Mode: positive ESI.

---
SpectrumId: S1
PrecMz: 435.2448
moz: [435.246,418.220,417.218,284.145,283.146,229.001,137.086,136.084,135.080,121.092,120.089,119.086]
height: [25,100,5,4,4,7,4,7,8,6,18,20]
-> Ranked ion formulas (unconfirmed): C18H35N4O8+ 0.69; C21H36N2NaO6+ 0.19; C19H39N4O3S2+ 0.13. Under C18H35N4O8+: fragments: 418.220 C18H32N3O8+, 284.145 C9H22N3O7+, 135.080 C9H11O+, 119.086 C9H11+. Retention time: 37 s.

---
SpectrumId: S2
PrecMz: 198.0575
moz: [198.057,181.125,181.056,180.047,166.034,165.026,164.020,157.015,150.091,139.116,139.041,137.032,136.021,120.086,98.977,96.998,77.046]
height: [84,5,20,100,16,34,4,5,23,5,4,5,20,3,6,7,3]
label: ["C9H12NO2S+ precursor",null,"C9H11NOS+•","C9H10NOS+ loss of H2O",null,null,null,null,"C9H12NO+ loss of OS",null,null,null,"C7H6NS+ loss of C2H6O2",null,null,null,null]
-> Tentative composition C9H12NO2S+. This spectrum alone may not be enough to confirm it. Retention time: 31 s.

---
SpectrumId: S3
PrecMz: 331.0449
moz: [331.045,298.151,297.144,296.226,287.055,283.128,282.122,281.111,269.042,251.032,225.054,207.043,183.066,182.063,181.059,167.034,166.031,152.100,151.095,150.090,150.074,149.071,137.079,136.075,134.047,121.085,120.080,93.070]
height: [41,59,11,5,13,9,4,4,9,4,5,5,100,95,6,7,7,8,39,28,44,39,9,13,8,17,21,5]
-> Reads as calcium adduct ion (CaC10H15N2O8+). A better scan would help confirm this. Retention time: 31 s.

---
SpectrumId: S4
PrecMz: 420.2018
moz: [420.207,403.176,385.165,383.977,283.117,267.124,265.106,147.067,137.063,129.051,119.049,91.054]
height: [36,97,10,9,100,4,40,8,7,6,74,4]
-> Ranked ion formulas (unconfirmed): C22H30NO7+ 0.85. If right, neutral C22H26O7, [M+NH4]+. Under C22H30NO7+: main product ions: 403.176 C22H27O7+, 385.165 C22H25O6+, 283.117 C14H19O6+, 265.106 C14H17O5+, 119.049 C8H7O+. Mass differences fit NH3 to 403.176, H2O + NH3 to 385.165. Retention time: 34 s.

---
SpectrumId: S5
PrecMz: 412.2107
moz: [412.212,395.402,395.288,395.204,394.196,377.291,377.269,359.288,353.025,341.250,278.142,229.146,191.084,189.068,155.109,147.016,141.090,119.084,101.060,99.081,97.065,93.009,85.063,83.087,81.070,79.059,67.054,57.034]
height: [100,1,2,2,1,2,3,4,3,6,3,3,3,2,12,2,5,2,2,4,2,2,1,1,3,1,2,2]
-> By mass alone: 101.060 C5H9O2+, 97.065 C6H9O+, 81.070 C6H9+, 67.054 C5H7+. Retention time: 33 s.

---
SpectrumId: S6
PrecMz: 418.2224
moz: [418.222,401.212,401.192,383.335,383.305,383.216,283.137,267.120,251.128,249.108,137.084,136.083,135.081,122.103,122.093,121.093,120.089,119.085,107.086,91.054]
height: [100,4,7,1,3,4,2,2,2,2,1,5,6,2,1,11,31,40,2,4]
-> By mass alone: 135.081 C9H11O+, 119.085 C9H11+, 91.054 C7H7+. Retention time: 36 s.

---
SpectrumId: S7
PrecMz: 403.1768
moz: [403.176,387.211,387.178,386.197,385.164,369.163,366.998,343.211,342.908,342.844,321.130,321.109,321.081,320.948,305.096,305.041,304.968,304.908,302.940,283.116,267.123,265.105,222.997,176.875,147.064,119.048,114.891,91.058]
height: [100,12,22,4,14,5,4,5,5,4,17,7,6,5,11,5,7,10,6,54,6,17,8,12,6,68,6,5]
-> Tentative composition C22H27O7+. A better scan would help confirm this. Retention time: 31 s.

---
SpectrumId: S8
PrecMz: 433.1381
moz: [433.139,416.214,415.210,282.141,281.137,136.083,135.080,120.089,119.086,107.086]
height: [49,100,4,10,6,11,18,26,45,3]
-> By mass alone: 135.080 C9H11O+, 119.086 C9H11+. Retention time: 32 s.

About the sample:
Species named by the depositors: Homo sapiens
Clinical group: Pre-diabetic
Method: reversed-phase LC-MS QTOF positive mode
Neuropathy: Neuropathy
Study: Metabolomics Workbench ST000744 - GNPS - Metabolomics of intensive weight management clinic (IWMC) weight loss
